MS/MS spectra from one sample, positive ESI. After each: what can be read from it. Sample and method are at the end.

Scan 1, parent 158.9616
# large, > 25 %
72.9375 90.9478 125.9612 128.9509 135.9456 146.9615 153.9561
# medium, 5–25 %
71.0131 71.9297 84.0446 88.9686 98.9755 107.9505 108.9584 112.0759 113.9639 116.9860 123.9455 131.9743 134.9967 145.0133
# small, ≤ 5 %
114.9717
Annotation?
Likely inorganic or metal-containing ion. tR 4.6 min.

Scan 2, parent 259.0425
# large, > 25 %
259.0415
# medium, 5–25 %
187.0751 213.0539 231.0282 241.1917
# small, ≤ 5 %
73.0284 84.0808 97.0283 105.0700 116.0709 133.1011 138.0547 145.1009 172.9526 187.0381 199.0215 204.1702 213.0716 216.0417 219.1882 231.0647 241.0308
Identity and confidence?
Probably not a sample metabolite as such: calcium adduct ion, CaC8H15N2O3S+. tR 4.7 min.

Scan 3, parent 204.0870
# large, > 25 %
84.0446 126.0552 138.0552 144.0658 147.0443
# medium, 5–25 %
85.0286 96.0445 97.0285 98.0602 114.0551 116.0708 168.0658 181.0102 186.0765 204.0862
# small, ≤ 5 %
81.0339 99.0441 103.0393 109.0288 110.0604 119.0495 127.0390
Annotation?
[M+H-H2O]+ of C8H15NO6; probably N-acetylglucosamine, CC(=O)NC1C(O)OC(CO)C(O)C1O or a near isomer. Class: Organooxygen compounds. tR 4.8 min.
Ranked candidates: 0.37 N-acetylglucosamine, CC(=O)NC1C(O)OC(CO)C(O)C1O as [M+H-H2O]+ | 0.08 N-Acetyl-D-Mannosamine, CC(=O)NC(C=O)C(O)C(O)C(O)CO as [M+H-H2O]+ | 0.05 CC1=NC2C(O1)OC(CO)C(O)C2O as [M+H]+ | 0.03 CC(=O)NC1C(O)C(O)OC(CO)C1O as [M+H-H2O]+ | 0.47 none of these
Peak assignments: 84.0446 = C4H6NO+ | 85.0286 = C4H5O2+ | 96.0445 = C5H6NO+ | 97.0285 = C5H5O2+ | 98.0602 = C5H8NO+ | 109.0288 = C6H5O2+ (loss of C2H9NO3) | 114.0551 = C5H8NO2+ (loss of C3H6O3) | 116.0708 = C5H10NO2+ (loss of C3H4O3) | 126.0552 = C6H8NO2+ (loss of C2H6O3) | 127.0390 = C6H7O3+ (loss of C2H7NO2) | 138.0552 = C7H8NO2+ (loss of CH6O3) | 144.0658 = C6H10NO3+ (loss of C2H4O2) | 168.0658 = C8H10NO3+ (loss of 2 H2O) | 186.0765 = C8H12NO4+ (loss of H2O) | 204.0862 = C8H14NO5+ precursor

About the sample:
Species named by the depositors: Solanum lycopersicum
MS platform: Q Exactive
Sample metadata: extract: methanol-water (1:1); method: Scherzo column, positive ESI, Q Exactive; material: soil
Project: Tomato Endophyte Positive Mode
Keywords: Tomato, Endophyte
Accession: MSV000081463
